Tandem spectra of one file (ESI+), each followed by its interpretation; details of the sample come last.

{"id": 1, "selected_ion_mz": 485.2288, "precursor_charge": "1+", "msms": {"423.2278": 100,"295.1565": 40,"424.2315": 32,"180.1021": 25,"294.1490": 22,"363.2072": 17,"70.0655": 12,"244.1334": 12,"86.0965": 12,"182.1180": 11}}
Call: Ion formula probably C26H33N2O7+. RT 153 s.
Peak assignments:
70.0655: C4H8N+
86.0965: C5H12N+
180.1021: C10H14NO2+
182.1180: C10H16NO2+
244.1334: C15H18NO2+
294.1490: C19H20NO2+ (loss of C7H13NO5)
295.1565: C19H21NO2+•
363.2072: C23H27N2O2+ (loss of C3H6O5)
423.2278: C25H31N2O4+ (loss of CH2O3)

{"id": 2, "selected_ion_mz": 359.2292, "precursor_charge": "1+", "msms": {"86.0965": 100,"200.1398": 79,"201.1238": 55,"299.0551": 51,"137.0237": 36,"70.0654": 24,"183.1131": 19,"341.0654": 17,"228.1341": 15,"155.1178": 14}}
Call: Tentatively Leu-Asn-Ile, CCC(C)C(NC(=O)C(CC(N)=O)NC(=O)C(N)CC(C)C)C(=O)O or a related isomer (C16H30N4O5, [M+H]+). RT 153 s.
Peak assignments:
70.0654: C4H8N+
86.0965: C5H12N+
137.0237: C7H5O3+
155.1178: C8H15N2O+
183.1131: C9H15N2O2+ (loss of C7H16N2O3)
200.1398: C9H18N3O2+ (loss of C7H13NO3)
201.1238: C9H17N2O3+ (loss of C7H14N2O2)
228.1341: C10H18N3O3+ (loss of C6H13NO2)

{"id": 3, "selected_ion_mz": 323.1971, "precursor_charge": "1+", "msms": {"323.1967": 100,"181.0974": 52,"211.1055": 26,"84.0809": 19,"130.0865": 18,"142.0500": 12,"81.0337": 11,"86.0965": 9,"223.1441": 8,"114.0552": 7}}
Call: Ion formula probably C17H27N2O4+. RT 152 s.
Peak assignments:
81.0337: C5H5O+
84.0809: C5H10N+
86.0965: C5H12N+
114.0552: C5H8NO2+
130.0865: C6H12NO2+ (loss of C11H15NO2)
142.0500: C6H8NO3+ (loss of C11H19NO)
181.0974: C9H13N2O2+ (loss of C8H14O2)
223.1441: C12H19N2O2+ (loss of C5H8O2)
323.1967: C17H27N2O4+ precursor

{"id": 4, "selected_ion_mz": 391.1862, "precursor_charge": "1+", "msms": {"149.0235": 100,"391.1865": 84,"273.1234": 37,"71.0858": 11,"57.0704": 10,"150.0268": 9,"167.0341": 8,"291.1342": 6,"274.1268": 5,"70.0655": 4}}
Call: Ranked ion formulas (unconfirmed): C20H27N2O6+ (93% of fragment height). Assuming C20H27N2O6+: peaks explained: 291.1342 C15H19N2O4+, 273.1234 C15H17N2O3+, 167.0341 C8H7O4+, 149.0235 C8H5O3+, 71.0858 C5H11+, 70.0655 C4H8N+, 57.0704 C4H9+. RT 151 s.

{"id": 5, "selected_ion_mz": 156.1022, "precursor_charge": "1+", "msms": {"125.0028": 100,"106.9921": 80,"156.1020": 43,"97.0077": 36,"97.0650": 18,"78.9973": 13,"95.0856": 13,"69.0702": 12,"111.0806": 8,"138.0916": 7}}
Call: Ion formula C8H14NO2+; adduct and structure open. Some main peaks are unassigned, so the spectrum may be mixed. RT 153 s.

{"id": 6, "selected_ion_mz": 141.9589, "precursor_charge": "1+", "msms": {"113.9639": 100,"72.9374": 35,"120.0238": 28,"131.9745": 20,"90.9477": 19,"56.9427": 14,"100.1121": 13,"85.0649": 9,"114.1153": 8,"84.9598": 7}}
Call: Likely inorganic or metal-containing ion. RT 153 s.

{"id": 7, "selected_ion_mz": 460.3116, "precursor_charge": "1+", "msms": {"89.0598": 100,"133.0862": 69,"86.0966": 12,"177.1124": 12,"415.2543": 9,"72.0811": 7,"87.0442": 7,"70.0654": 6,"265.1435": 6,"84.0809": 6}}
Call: Ion C20H46NO10+, likely [M+NH4]+ of C20H42O10; structure open. RT 151 s.
Peak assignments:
87.0442: C4H7O2+
89.0598: C4H9O2+
133.0862: C6H13O3+
177.1124: C8H17O4+
415.2543: C18H39O10+ (loss of C2H7N)
Structure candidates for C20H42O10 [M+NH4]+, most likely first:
PEG-10EO, CCOCCOCCOCCOCCOCCOCCOCCOCCOCCO (0.30)
OCCOCCOCCOCCOCCCCOCCOCCOCCOCCO (0.28)
something else (0.42)

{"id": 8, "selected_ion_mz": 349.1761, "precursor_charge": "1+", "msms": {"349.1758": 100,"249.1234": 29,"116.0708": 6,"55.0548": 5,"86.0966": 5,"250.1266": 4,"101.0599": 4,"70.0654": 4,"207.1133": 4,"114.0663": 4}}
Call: Ion formula probably C18H25N2O5+. A better scan would help confirm this. RT 152 s.
Peak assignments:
55.0548: C4H7+
70.0654: C4H8N+
86.0966: C5H12N+
101.0599: C5H9O2+
116.0708: C5H10NO2+
207.1133: C11H15N2O2+ (loss of C7H10O3)
249.1234: C13H17N2O3+ (loss of C5H8O2)
349.1758: C18H25N2O5+ precursor
